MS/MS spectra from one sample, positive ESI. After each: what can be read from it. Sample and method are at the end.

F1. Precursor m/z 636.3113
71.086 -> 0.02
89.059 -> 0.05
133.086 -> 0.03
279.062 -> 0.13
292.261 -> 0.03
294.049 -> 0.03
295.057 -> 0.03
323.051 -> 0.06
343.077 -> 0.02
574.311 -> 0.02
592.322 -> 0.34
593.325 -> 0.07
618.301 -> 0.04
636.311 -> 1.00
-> Losses from the precursor: H2O to 618.301, CO2 to 592.322. Tentative formulas, best first: C29H51NO12P+ 0.65; C34H47NNaO9+ 0.26. Top candidate: [M+H]+ of C29H50NO12P. Under C29H51NO12P+: peaks explained: 618.301 C29H49NO11P+, 592.322 C28H51NO10P+, 574.311 C28H49NO9P+, 343.077 C11H20O10P+, 323.051 C11H16O9P+, 295.057 C10H16O8P+, 279.062 C10H16O7P+, 133.086 C6H13O3+, 89.059 C4H9O2+, 71.086 C5H11+. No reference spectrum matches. Eluted at 6.9 min.

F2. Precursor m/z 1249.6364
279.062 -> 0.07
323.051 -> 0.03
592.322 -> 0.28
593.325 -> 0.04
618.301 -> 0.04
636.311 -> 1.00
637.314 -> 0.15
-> Tentative composition C68H94N2NaO18+. Another ion of the same compound would help confirm this. Some main peaks are unassigned, so the spectrum may be mixed. Eluted at 6.9 min.

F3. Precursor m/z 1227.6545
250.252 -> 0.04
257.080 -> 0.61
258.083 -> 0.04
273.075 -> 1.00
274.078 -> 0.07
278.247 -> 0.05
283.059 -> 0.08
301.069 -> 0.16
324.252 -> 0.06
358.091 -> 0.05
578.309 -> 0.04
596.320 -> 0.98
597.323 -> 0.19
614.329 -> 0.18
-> Tentative composition C68H95N2O18+. Eluted at 6.9 min.
Annotated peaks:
  358.091 C18H16NO7+
  324.252 C19H34NO3+
  301.069 C16H13O6+
  283.059 C16H11O5+
  278.247 C18H32NO+
  273.075 C15H13O5+
  257.080 C15H13O4+
  250.252 C17H32N+

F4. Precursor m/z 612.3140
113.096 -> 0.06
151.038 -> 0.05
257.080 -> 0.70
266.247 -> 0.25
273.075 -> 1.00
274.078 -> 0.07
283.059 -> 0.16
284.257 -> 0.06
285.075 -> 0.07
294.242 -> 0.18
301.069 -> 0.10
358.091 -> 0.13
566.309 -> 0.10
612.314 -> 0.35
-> Losses from the precursor: CH2O2 to 566.309. Tentative formulas, best first: C34H46NO9+ 0.84. Under C34H46NO9+: main product ions: 566.309 C33H44NO7+, 358.091 C18H16NO7+, 301.069 C16H13O6+, 294.242 C18H32NO2+, 285.075 C16H13O5+, 284.257 C17H34NO2+, 283.059 C16H11O5+, 273.075 C15H13O5+, 266.247 C17H32NO+, 257.080 C15H13O4+, 151.038 C8H7O3+, 113.096 C7H13O+. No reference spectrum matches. Eluted at 7.1 min.

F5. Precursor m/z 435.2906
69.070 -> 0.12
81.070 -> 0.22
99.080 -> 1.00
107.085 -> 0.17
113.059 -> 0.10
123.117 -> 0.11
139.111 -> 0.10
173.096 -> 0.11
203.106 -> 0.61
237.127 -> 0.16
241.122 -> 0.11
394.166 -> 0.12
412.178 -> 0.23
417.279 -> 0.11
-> By mass alone: 139.111 C9H15O+, 123.117 C9H15+, 113.059 C6H9O2+, 107.085 C8H11+, 99.080 C6H11O+, 81.070 C6H9+, 69.070 C5H9+. Tentative formulas, best first: C26H43O3S+ 0.14. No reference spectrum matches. Eluted at 7.3 min.

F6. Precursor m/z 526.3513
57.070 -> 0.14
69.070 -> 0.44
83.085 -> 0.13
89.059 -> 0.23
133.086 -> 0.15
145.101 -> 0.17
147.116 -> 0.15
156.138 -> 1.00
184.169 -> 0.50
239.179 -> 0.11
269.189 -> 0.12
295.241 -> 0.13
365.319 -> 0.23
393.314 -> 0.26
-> Tentative composition C32H48NO5+. Another ion of the same compound would help confirm this. Eluted at 7.5 min.
Annotated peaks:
  393.314 C28H41O+
  365.319 C27H41+
  295.241 C22H31+
  269.189 C19H25O+
  239.179 C18H23+
  184.169 C11H22NO+
  156.138 C9H18NO+
  147.116 C11H15+
  145.101 C11H13+
  83.085 C6H11+
  69.070 C5H9+
  57.070 C4H9+

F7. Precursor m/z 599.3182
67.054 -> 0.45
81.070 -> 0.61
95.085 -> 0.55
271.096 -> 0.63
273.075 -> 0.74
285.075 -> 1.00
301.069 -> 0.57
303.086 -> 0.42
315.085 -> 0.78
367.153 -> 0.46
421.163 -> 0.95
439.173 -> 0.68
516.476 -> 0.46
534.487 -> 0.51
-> By mass alone: 95.085 C7H11+, 81.070 C6H9+, 67.054 C5H7+. Formula: undetermined. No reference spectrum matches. Eluted at 7.5 min.

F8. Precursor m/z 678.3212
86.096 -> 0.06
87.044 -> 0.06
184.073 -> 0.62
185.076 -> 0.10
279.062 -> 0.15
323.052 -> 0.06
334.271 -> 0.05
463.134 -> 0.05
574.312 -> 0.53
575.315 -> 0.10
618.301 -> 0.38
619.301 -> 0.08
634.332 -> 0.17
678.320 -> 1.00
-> Losses from the precursor: CO2 to 634.332, C2H4O2 to 618.301. By mass alone: 87.044 C4H7O2+, 86.096 C5H12N+. Formula: undetermined. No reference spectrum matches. Eluted at 7.7 min.

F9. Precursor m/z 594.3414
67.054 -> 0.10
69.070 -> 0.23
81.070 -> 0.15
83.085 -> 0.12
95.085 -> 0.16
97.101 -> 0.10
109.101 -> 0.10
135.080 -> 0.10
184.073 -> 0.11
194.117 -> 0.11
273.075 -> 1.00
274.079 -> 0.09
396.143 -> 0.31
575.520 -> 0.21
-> Tentative formulas, best first: C35H48NO7+ 0.85. Under C35H48NO7+: main product ions: 396.143 C22H22NO6+, 273.075 C15H13O5+, 194.117 C11H16NO2+, 135.080 C9H11O+, 109.101 C8H13+, 97.101 C7H13+, 95.085 C7H11+, 83.085 C6H11+, 81.070 C6H9+, 69.070 C5H9+, 67.054 C5H7+. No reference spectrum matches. Eluted at 8.4 min.

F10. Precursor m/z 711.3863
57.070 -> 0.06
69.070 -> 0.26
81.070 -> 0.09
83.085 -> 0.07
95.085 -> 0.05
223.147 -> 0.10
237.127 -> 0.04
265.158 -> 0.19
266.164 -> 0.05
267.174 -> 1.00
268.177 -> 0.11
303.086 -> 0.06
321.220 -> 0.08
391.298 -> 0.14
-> By mass alone: 95.085 C7H11+, 83.085 C6H11+, 81.070 C6H9+, 69.070 C5H9+, 57.070 C4H9+. Formula: undetermined. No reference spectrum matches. Eluted at 8.9 min.

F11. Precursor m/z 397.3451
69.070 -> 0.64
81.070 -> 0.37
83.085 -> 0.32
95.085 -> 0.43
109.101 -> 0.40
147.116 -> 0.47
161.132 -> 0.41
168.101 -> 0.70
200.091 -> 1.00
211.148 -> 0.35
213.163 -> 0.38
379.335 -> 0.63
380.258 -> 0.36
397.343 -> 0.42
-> Composition C28H45O+; not identified further. Eluted at 9.1 min.
Annotated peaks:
  397.343 C28H45O+ precursor
  379.335 C28H43+ loss of H2O
  213.163 C16H21+
  211.148 C16H19+
  161.132 C12H17+
  147.116 C11H15+
  109.101 C8H13+
  95.085 C7H11+
  83.085 C6H11+
  81.070 C6H9+
  69.070 C5H9+

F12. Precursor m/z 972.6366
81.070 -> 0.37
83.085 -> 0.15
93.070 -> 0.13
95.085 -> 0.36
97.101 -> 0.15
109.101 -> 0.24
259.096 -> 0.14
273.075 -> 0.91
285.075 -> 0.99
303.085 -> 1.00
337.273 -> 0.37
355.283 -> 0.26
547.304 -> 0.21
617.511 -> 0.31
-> By mass alone: 109.101 C8H13+, 97.101 C7H13+, 95.085 C7H11+, 93.070 C7H9+, 83.085 C6H11+, 81.070 C6H9+. Formula: undetermined. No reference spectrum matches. Eluted at 9.8 min.

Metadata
Source: Alternaria
Mass spectrometer: Q Exactive
Study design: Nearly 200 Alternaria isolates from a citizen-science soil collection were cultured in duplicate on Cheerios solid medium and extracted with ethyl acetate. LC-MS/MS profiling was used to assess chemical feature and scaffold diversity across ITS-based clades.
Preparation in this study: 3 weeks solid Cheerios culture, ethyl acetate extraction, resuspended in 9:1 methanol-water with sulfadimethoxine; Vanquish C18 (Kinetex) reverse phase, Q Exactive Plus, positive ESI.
This injection: method: C18 reverse phase, positive ESI, Q Exactive; extract: ethyl acetate; material: fungal culture extract; time: 3 weeks
Dataset: Chemical and Genetic Fungal Diversity
MassIVE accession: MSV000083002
